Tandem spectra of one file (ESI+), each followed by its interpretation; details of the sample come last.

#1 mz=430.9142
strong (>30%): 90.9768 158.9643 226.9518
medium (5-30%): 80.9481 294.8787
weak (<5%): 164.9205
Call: Probably not a sample metabolite as such: salt cluster ion, C6H6O12Na7+. (p = 0.84). Retention time: 0.6 min.

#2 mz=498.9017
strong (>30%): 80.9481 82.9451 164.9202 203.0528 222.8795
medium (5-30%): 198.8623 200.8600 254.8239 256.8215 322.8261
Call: Likely inorganic or metal-containing ion. (p = 0.80). Retention time: 0.6 min.

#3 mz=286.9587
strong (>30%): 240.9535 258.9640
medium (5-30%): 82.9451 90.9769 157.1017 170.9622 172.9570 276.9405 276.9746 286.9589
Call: Likely inorganic or metal-containing ion. (p = 0.80). Retention time: 0.6 min.

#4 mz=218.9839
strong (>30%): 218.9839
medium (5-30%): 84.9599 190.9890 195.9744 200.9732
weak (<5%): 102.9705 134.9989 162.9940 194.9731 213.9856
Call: Likely inorganic or metal-containing ion. (p = 0.80). Retention time: 0.6 min.

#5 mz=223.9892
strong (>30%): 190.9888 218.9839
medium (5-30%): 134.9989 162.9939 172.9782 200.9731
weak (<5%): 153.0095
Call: Likely metal adduct ion. (p = 0.58). Retention time: 0.6 min.

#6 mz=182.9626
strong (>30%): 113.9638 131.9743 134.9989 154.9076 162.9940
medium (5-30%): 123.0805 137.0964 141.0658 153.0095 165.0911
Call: Likely inorganic or metal-containing ion. This scan alone may not settle the call. (p = 0.78). Retention time: 0.6 min.

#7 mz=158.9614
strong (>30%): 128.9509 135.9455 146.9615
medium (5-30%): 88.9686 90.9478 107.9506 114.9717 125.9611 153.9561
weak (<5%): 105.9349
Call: Likely inorganic or metal-containing ion. (p = 0.80). Retention time: 0.5 min.

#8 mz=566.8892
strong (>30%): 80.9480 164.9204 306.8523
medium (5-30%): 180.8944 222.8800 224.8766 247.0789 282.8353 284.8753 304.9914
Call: Likely inorganic or metal-containing ion. (p = 0.80). Retention time: 0.6 min.

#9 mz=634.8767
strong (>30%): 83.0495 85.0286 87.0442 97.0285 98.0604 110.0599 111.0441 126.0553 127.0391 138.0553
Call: Likely inorganic or metal-containing ion. This scan alone may not settle the call. (p = 0.78). Retention time: 0.6 min.

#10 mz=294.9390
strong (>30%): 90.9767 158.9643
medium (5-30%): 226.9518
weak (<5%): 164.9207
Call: Likely inorganic or metal-containing ion. (p = 0.80). Retention time: 0.6 min.

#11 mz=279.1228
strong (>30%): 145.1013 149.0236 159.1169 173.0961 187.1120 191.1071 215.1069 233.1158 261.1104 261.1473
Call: Precursor loses CH2O2 + H2O to 215.1069. Small ions: 159.1169 C12H15+, 145.1013 C11H13+. Retention time: 0.3 min.

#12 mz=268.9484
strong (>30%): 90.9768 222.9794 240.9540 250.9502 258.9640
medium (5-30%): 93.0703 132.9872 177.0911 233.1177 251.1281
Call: Likely inorganic or metal-containing ion. (p = 0.80). Retention time: 0.6 min.

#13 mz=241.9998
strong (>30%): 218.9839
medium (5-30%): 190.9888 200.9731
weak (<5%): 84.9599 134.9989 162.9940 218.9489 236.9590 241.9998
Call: Likely inorganic or metal-containing ion. (p = 0.80). Retention time: 0.6 min.

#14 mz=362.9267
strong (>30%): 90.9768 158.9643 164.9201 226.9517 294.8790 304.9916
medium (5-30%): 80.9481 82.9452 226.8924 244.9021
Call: Likely inorganic or metal-containing ion. (p = 0.80). Retention time: 0.6 min.

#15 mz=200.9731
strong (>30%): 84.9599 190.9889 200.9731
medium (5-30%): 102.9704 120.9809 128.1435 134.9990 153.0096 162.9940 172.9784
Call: Probably not a sample metabolite as such: calcium adduct ion, CaC8H3NO3+. (p = 0.93). Retention time: 0.6 min.

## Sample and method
Source given for the study: environmental samples
Instrument: Q Exactive
Study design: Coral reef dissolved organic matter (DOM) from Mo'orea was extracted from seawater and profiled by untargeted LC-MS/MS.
Setting: coral reef, Mo'orea
Method: Q Exactive LC-MS/MS, PPL extract
Material: seawater DOM (PPL extract)
Data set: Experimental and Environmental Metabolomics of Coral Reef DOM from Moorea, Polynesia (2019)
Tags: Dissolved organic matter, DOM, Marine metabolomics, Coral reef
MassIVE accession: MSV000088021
